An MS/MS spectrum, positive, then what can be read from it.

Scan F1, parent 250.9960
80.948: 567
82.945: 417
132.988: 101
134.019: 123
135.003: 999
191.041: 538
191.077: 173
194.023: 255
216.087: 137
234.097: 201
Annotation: Unassigned. Elutes at 18 s.

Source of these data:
Organism: Homo sapiens
Acquired on: Q Exactive
Study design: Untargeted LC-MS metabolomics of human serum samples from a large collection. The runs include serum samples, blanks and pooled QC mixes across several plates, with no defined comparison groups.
Material: serum
Data set: U19 T1000 Serum Untargeted Metabolomics
MassIVE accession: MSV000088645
